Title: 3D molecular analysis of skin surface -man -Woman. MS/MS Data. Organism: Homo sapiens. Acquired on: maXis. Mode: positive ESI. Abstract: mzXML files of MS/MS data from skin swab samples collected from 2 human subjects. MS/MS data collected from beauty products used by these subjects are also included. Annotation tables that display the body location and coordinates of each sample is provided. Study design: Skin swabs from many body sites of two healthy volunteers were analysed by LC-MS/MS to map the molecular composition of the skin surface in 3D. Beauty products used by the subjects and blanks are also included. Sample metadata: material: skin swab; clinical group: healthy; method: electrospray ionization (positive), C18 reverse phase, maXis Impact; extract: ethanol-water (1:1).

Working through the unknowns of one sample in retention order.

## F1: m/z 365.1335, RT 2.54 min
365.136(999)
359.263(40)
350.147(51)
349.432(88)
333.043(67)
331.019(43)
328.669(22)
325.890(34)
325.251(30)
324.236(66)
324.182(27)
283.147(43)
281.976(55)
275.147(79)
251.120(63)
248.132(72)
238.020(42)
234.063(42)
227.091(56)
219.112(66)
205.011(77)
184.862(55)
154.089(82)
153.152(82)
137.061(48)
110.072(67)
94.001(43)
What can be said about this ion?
Ion formula probably C20H22NaO5+. Another ion of the same compound would help confirm this.

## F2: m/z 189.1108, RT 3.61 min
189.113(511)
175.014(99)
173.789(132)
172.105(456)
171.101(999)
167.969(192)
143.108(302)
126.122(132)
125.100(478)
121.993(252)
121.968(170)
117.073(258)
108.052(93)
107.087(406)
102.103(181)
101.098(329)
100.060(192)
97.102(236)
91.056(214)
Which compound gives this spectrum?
C9H17O4+; most likely C9H16O4 as [M+H]+. No structure assigned. Some main peaks are unassigned, so the spectrum may be mixed.

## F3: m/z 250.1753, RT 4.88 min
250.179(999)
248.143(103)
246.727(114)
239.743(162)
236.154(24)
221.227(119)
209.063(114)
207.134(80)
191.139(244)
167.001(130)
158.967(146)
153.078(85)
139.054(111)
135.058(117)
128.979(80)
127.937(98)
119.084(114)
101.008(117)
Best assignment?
Ion formula probably C13H25NNaO2+. Another ion of the same compound would help confirm this.

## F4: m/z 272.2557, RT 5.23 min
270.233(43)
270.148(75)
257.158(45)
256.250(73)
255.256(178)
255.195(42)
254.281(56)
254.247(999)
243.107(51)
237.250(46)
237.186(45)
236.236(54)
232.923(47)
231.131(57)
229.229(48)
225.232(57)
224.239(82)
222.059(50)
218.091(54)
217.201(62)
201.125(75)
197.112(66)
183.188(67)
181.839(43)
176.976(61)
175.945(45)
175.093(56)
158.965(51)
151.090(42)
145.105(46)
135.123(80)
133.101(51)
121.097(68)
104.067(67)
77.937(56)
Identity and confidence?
Ion formula probably C16H34NO2+.
Annotated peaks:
m/z 133.101 C10H13+
m/z 224.239 C15H30N+ (CH4O2 lost)
m/z 236.236 C16H30N+ (2 H2O lost)
m/z 254.247 C16H32NO+ (H2O lost)

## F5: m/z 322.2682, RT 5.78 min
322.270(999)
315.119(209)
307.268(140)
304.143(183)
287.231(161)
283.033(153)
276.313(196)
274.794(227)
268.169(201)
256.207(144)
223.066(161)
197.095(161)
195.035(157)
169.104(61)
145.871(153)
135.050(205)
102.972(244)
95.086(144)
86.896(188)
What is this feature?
The ion is C18H37NNaO2+. Another ion of the same compound would help confirm this. Some main peaks are unassigned, so the spectrum may be mixed.

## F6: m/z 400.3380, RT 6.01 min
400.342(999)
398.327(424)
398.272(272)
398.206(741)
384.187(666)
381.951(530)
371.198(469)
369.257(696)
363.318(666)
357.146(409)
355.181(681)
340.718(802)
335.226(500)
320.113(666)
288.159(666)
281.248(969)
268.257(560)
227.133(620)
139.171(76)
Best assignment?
Ion formula probably C23H46NO4+. This scan alone may not settle the call. Some main peaks are unassigned, so the spectrum may be mixed.

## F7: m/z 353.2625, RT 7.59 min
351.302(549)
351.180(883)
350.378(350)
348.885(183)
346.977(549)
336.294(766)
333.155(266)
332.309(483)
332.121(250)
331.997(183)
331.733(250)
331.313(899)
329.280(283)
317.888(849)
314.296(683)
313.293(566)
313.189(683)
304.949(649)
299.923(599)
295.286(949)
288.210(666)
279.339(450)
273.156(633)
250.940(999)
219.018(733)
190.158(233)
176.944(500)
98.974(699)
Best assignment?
Ion formula probably C19H38NaO4+. Another ion of the same compound would help confirm this.

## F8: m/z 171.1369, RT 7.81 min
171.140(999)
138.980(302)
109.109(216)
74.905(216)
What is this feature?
Ion formula probably C10H19O2+. Possibly formed in the source.

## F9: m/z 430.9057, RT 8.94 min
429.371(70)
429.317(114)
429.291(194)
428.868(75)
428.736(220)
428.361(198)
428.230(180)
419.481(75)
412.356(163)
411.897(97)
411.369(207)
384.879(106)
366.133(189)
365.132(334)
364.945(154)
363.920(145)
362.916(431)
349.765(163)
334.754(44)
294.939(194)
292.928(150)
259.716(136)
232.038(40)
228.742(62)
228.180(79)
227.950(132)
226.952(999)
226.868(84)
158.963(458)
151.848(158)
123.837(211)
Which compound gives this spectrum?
Reads as inorganic or metal-containing ion.

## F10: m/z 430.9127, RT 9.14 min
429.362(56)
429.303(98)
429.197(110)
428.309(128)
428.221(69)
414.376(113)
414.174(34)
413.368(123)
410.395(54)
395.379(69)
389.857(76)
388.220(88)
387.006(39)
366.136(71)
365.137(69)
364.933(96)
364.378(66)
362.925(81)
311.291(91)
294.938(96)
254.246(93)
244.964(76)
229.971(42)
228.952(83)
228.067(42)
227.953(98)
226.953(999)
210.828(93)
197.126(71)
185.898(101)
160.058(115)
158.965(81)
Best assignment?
Reads as inorganic or metal-containing ion. This scan alone may not settle the call.

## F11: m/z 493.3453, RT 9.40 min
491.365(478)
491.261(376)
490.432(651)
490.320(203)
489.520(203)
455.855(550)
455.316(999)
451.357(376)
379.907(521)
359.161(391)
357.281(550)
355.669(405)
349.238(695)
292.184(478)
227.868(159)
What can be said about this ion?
Ion formula probably C27H50NaO6+. Another ion of the same compound would help confirm this.

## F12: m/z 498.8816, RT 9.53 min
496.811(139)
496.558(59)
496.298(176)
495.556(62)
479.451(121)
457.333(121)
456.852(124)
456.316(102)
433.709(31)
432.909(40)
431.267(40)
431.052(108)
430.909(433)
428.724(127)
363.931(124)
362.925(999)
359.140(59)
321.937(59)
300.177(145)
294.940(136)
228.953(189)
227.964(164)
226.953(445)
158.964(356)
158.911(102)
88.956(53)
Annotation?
Reads as inorganic or metal-containing ion.

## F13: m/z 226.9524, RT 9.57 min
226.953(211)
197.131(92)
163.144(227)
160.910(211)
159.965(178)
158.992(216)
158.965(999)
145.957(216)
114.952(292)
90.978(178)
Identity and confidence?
Reads as inorganic or metal-containing ion.

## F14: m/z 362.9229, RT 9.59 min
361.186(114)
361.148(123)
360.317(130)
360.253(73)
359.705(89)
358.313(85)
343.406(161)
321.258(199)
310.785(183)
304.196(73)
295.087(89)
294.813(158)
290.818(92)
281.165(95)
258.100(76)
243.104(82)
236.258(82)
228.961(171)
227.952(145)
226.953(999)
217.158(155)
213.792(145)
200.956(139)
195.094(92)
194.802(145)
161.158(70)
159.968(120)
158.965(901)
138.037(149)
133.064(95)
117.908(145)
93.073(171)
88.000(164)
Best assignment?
Reads as inorganic or metal-containing ion. This scan alone may not settle the call.

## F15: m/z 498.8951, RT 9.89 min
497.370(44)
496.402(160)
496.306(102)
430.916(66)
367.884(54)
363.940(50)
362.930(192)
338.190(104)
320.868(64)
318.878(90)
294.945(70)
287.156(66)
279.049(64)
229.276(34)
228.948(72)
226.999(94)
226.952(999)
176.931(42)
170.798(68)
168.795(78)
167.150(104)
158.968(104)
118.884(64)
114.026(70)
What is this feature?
Reads as inorganic or metal-containing ion.
